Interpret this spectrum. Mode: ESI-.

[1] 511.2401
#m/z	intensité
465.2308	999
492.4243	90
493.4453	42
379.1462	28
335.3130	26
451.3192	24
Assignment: Tentative composition C22H39O13-. This scan alone may not settle the call. Retention 43.2 min. Collision energy 35.

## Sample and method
Listed for the study as a whole: Petroselinum crispum, blank sample
Instrument: LTQ-FT (Thermo Fisher Scientific)
Sample metadata: organism: Petroselinum crispum; treatment: greenhouse grown, 34S labeled; tissue: shoot; cultivar: Paramount
Project: LC-MS analysis of parsley
